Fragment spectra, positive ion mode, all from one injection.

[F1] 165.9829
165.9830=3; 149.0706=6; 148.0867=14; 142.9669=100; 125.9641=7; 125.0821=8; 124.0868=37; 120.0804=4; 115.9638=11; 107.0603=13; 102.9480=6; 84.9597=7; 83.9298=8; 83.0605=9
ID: Likely inorganic or metal-containing ion. This scan alone may not settle the call. tR 8.4 min.

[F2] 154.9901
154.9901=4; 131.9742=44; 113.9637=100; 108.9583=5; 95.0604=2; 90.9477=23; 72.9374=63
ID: Likely inorganic or metal-containing ion. tR 8.5 min.

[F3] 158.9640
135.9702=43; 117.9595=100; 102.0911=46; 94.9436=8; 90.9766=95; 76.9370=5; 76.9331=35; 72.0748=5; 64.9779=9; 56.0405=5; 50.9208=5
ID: Likely inorganic or metal-containing ion. tR 8.6 min.

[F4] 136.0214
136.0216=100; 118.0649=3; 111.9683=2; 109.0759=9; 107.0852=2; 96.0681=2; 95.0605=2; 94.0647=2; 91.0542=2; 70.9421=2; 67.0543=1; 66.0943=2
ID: Best ion formula, uncertain: C7H6NS+. The call may need more than this one scan. tR 8.6 min.

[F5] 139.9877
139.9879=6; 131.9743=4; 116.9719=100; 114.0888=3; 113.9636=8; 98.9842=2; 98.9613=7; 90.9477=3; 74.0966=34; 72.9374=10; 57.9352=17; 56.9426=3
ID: Likely inorganic or metal-containing ion. This scan alone may not settle the call. tR 8.6 min.

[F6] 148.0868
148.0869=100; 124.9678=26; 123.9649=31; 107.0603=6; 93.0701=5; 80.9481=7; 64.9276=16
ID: Best ion formula, uncertain: C8H10N3+. tR 8.6 min.

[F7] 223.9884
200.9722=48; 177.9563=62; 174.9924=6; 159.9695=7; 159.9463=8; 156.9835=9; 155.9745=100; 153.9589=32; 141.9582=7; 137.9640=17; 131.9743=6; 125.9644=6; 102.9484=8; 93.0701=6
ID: Likely inorganic or metal-containing ion. tR 8.7 min.

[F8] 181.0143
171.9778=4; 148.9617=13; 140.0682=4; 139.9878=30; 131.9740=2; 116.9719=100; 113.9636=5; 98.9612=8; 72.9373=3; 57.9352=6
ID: Likely inorganic or metal-containing ion. tR 8.7 min.

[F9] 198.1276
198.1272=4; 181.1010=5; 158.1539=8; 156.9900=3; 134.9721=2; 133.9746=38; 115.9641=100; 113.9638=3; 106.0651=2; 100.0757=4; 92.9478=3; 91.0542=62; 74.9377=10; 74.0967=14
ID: Ion formula C14H16N+; adduct and structure open. Some main peaks are unassigned, so the spectrum may be mixed. tR 8.7 min.

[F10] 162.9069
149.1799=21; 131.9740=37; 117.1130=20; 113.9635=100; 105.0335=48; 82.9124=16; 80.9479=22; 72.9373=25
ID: Likely inorganic or metal-containing ion. tR 8.7 min.

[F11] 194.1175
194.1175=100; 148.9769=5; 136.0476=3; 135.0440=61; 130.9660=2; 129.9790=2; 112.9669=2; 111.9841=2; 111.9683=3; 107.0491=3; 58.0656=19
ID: Tentatively (4-carboxyphenyl)methyl-trimethylazanium, C[N+](C)(C)Cc1ccc(C(=O)O)cc1 or a related isomer (C11H16NO2, [M]+). tR 8.9 min.
Candidates for C11H16NO2 [M]+, with the chance of each: (4-carboxyphenyl)methyl-trimethylazanium, C[N+](C)(C)Cc1ccc(C(=O)O)cc1: 0.35; (3-carboxyphenyl)methyl-trimethylazanium, C[N+](C)(C)Cc1cccc(C(=O)O)c1: 0.06; not listed: 0.59
Fragment ions: 194.1175 = C11H16NO2+ (precursor); 135.0440 = C8H7O2+; 107.0491 = C7H7O+; 58.0656 = C3H8N+

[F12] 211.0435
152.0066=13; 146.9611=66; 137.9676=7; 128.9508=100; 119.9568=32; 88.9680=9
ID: Likely inorganic or metal-containing ion. tR 8.9 min.

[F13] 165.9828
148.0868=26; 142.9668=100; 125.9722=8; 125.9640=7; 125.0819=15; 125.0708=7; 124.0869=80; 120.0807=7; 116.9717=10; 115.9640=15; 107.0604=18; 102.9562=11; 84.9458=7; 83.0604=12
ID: Formula: undetermined. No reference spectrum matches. tR 8.9 min.

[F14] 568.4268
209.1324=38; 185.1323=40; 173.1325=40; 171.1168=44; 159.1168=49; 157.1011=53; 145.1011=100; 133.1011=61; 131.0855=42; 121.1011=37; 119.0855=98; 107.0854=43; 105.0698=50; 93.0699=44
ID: Small ions: 173.1325 C13H17+, 171.1168 C13H15+, 159.1168 C12H15+, 157.1011 C12H13+, 145.1011 C11H13+, 133.1011 C10H13+, 131.0855 C10H11+, 121.1011 C9H13+, 119.0855 C9H11+, 107.0854 C8H11+, 105.0698 C8H9+, 93.0699 C7H9+. Ranked ion formulas (unconfirmed): C36H59NO2P+ 0.18. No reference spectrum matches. tR 9.0 min.

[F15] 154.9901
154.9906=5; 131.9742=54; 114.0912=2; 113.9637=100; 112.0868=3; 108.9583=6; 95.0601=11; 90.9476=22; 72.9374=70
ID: Likely inorganic or metal-containing ion. tR 9.0 min.

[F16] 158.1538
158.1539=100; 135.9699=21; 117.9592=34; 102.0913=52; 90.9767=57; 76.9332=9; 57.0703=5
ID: Ion C9H20NO+, likely [M+H]+ of C9H19NO; structure open. tR 9.1 min.

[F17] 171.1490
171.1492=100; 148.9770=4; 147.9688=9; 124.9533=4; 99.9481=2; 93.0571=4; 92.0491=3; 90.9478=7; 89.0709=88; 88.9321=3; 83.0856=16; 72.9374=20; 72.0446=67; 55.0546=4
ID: Tentatively 3-Cyclohexyl-1,1-dimethylurea, CN(C)C(=O)NC1CCCCC1 (C9H18N2O, [M+H]+). tR 9.1 min.
Candidates for C9H18N2O [M+H]+, with the chance of each: 3-Cyclohexyl-1,1-dimethylurea, CN(C)C(=O)NC1CCCCC1: 0.59; not listed: 0.41
Fragment ions: 171.1492 = C9H19N2O+ (precursor); 89.0709 = C3H9N2O+; 83.0856 = C6H11+; 72.0446 = C3H6NO+; 55.0546 = C4H7+

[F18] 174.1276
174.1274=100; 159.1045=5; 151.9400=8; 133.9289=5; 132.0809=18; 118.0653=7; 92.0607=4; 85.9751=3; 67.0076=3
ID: Tentatively 2,2,4-Trimethyl-1,2-dihydroquinoline, CC1=CC(C)(C)Nc2ccccc21 (C12H15N, [M+H]+). tR 9.1 min.
Candidates, with the chance of each: 2,2,4-Trimethyl-1,2-dihydroquinoline, CC1=CC(C)(C)Nc2ccccc21 as [M+H]+: 0.56; 1,2,2,3-tetramethylindol-1-ium, CC1=c2ccccc2=[N+](C)C1(C)C as [M]+: 0.03; not listed: 0.41
Fragment ions: 174.1274 = C12H16N+ (precursor); 159.1045 = C11H13N+•; 132.0809 = C9H10N+; 118.0653 = C8H8N+

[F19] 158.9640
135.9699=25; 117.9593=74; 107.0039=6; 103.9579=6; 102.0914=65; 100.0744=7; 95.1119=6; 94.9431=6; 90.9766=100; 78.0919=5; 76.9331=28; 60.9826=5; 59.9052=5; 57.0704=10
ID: Likely inorganic or metal-containing ion. tR 9.1 min.

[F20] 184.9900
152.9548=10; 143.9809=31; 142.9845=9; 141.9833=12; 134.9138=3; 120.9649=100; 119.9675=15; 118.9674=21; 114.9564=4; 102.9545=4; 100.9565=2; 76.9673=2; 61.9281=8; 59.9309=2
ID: Likely inorganic or metal-containing ion. tR 9.1 min.

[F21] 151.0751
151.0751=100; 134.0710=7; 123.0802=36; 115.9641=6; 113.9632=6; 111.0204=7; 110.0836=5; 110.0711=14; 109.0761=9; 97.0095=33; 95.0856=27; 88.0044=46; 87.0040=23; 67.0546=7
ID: Ion formula C9H11O2+; adduct and structure open. tR 9.1 min.

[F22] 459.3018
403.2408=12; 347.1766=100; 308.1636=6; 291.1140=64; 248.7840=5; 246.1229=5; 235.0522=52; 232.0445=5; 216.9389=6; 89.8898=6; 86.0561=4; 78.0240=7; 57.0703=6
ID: Ion C28H44O3P+, likely [M+H]+ of C28H43O3P; structure open. Likely class: Benzene and substituted derivatives. tR 9.1 min.
Candidates for C28H43O3P [M+H]+, with the chance of each: bis(2,4-ditert-butylphenyl) hydrogen phosphite, CC(C)(C)c1ccc(OP(O)Oc2ccc(C(C)(C)C)cc2C(C)(C)C)c(C(C)(C)C)c1: 0.49; bis(3,5-ditert-butylphenyl) hydrogen phosphite, CC(C)(C)c1cc(OP(O)Oc2cc(C(C)(C)C)cc(C(C)(C)C)c2)cc(C(C)(C)C)c1: 0.03; bis(3,4-ditert-butylphenyl) hydrogen phosphite, CC(C)(C)c1ccc(OP(O)Oc2ccc(C(C)(C)C)c(C(C)(C)C)c2)cc1C(C)(C)C: 0.03; not listed: 0.45
Fragment ions: 403.2408 = C24H36O3P+; 347.1766 = C20H28O3P+; 291.1140 = C16H20O3P+; 235.0522 = C12H12O3P+; 57.0703 = C4H9+

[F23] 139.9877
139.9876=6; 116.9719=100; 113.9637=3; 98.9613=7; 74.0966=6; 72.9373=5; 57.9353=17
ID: Probably not a sample metabolite as such: nickel adduct ion, NiC4H6N2+. tR 9.1 min.

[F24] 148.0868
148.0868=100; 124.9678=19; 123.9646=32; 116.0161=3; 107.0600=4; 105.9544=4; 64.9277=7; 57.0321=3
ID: Best ion formula, uncertain: C8H10N3+. tR 9.2 min.

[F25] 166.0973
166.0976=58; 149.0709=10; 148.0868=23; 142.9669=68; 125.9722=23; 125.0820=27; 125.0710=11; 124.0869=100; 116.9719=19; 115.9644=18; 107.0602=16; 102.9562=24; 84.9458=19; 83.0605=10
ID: Ion C8H12N3O+, likely [M+H]+ of C8H11N3O; structure open. tR 9.2 min.

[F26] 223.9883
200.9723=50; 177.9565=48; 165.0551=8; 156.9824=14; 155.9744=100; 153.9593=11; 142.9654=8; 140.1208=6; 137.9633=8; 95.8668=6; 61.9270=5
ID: Likely inorganic or metal-containing ion. tR 9.2 min.

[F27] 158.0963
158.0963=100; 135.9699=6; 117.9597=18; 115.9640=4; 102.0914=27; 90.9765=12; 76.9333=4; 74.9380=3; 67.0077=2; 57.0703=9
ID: Small ions: 57.0703 C4H9+. Formula: undetermined. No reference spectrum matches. tR 9.2 min.

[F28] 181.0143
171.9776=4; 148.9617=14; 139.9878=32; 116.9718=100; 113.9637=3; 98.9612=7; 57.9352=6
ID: Likely inorganic or metal-containing ion. tR 9.2 min.

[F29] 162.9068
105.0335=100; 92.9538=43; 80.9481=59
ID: Likely inorganic or metal-containing ion. This scan alone may not settle the call. tR 9.3 min.

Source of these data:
Organism: Homo sapiens
Mass spectrometer: Q Exactive
Study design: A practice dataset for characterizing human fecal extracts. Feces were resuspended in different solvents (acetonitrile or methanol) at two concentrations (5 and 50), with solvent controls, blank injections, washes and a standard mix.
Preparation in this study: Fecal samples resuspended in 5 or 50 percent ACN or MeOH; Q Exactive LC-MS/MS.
Extract: 5% acetonitrile
Material: feces
Title: Fecal characterization test dataset
Keywords: feces
